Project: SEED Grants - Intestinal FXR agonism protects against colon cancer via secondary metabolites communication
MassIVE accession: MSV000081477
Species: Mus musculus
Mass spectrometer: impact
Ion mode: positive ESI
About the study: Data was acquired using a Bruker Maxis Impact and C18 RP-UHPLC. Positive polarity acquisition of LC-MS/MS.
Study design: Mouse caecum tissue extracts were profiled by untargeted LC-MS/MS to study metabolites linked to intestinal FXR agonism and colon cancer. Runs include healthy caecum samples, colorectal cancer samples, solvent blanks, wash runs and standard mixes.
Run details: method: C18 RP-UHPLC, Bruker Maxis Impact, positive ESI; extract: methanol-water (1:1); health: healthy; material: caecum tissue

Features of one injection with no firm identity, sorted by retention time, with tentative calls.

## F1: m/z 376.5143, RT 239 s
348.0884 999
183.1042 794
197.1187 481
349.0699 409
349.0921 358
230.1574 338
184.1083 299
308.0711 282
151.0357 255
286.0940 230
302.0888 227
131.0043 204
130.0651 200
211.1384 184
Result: Small ions: 130.0651 C9H8N+. Possible markers: 130.0651 (indole methylene). No formula scored well. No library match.

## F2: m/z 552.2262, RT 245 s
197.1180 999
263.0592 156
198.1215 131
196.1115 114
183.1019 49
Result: Best ion formula, uncertain: C23H38NO14+. This scan alone may not settle the call.

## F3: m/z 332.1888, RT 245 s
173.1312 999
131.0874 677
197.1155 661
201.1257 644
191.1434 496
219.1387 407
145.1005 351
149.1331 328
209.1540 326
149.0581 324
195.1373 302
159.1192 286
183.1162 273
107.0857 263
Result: Best ion formula, uncertain: C16H30NO4S+. This scan alone may not settle the call.

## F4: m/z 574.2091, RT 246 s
285.0407 999
197.1179 926
183.1030 709
284.1497 426 C14H22NO5+
448.2477 195
198.1223 174
286.0456 165
219.1029 163
284.0321 156
196.1158 127
494.2516 127
240.1229 111 C12H18NO4+
493.2417 108
574.2114 104 C23H37NNaO14+ precursor
Result: Best ion formula, uncertain: C23H37NNaO14+. This ion alone may not settle the call. Estimated probability 0.72.

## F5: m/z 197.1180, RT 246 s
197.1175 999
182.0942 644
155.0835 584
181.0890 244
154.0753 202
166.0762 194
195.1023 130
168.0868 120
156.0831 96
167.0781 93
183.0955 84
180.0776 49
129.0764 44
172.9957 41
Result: Mass differences fit CH5N to 166.0762. No formula scored well. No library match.

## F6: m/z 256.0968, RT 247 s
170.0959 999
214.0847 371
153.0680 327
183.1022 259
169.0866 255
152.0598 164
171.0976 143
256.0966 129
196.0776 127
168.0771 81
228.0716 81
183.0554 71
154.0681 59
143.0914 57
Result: Ion formula C15H14NO3+; adduct and structure open. This scan alone may not settle the call.

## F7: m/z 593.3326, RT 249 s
343.1649 999 C19H23N2O4+
344.1702 351
591.3177 132
345.1747 61
466.2341 58
467.2392 58
593.3303 48 C33H45N4O6+ precursor
468.2473 47 C26H34N3O5+
Result: Likely formula C33H44N4O6 ([M+H]+, ion C33H45N4O6+). Estimated probability 0.86.
Possible structures for C33H44N4O6 [M+H]+ (probability): 0.12 CCC1=C(C)C(=O)NC1CC1=NC(=Cc2[nH]c(CC3NC(=O)C(CC)C3C)c(C)c2CCC(=O)O)C(CCC(=O)O)=C1C (in silico); 0.04 CCC=C(C)C(Cc1[nH]c(C=C2N=C(CC3NC(=O)C(C)=C3CC)C(C)=C2CCC(=O)O)c(CCC(=O)O)c1C)NC=O; 0.84 none of these

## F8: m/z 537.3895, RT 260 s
235.1339 999
249.1119 720 C14H17O4+
234.1255 384 C14H18O3+•
537.3885 354 C30H53N2O6+ precursor
483.3588 302 C30H47N2O3+ (3 H2O lost)
250.1200 226 C14H18O4+•
396.1807 177
337.2555 155
236.1390 154
501.3739 142
424.1770 140
183.1031 132
484.3623 106
233.1225 97
Result: Likely formula C30H52N2O6 ([M+H]+, ion C30H53N2O6+). Class: Steroids and steroid derivatives. Estimated probability 0.70.
Possible structures for C30H52N2O6 [M+H]+ (probability): 0.11 Lys-CA, CC(CCC(=O)NC(CCCCN)C(=O)O)C1CCC2C3C(O)CC4CC(O)CCC4(C)C3CC(O)C12C; 0.04 CC(CCC(=O)NCCCCC(N)C(=O)O)C1CCC2C3C(O)C(O)C4CC(O)CCC4(C)C3CCC12C (in silico); 0.04 CC(CCC(=O)C(N)(CCCCN)C(=O)O)C1CCC2C3C(O)CC4CC(O)CCC4(C)C3CC(O)C12C; 0.81 none of these

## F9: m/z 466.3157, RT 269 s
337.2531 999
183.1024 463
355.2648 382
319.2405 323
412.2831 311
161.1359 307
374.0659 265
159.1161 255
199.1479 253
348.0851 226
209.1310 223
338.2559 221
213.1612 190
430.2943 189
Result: [M+H]+ of C26H43NO6: glycohyocholic acid, CC(CCC(=O)NCC(=O)O)C1CCC2C3C(O)C(O)C4CC(O)CCC4(C)C3CCC12C, or an isomer much like it.

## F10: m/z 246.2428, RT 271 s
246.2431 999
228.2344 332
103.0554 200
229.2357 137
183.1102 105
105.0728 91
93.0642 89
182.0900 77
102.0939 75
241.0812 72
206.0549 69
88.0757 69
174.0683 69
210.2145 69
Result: Likely formula C14H31NO2 ([M+H]+, ion C14H32NO2+).

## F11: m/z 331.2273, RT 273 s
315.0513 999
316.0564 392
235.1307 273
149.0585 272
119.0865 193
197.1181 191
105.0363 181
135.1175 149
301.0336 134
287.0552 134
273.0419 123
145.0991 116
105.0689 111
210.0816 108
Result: Best ion formula, uncertain: C21H31O3+. This scan alone may not settle the call. Much of the strong signal is not assigned to this ion.

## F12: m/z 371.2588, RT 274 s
355.2635 999
213.1643 625 C16H21+
199.1473 391 C15H19+
171.1167 297 C13H15+
159.1163 216 C12H15+
145.1024 193
119.0856 191 C9H11+
133.1012 191 C10H13+
147.1170 183 C11H15+
107.0847 172 C8H11+
239.1784 170 C18H23+
105.0719 165
241.1936 162
183.1091 156
Result: Likely formula C24H38O5 ([M+H-2H2O]+, ion C24H35O3+). Class: Steroids and steroid derivatives. Estimated probability 0.89.

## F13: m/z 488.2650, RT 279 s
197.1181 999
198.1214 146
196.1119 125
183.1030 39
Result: Best ion formula, uncertain: C27H38NO7+. This scan alone may not settle the call.

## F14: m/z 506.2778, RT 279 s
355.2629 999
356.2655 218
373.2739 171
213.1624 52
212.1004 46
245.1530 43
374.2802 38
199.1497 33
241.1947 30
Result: Ion formula C24H44NO8S+; adduct and structure open. This scan alone may not settle the call.

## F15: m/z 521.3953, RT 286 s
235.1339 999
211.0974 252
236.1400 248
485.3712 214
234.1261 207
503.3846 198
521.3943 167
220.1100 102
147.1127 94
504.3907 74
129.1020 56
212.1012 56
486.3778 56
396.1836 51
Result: Best ion formula, uncertain: C30H53N2O5+. This scan alone may not settle the call.
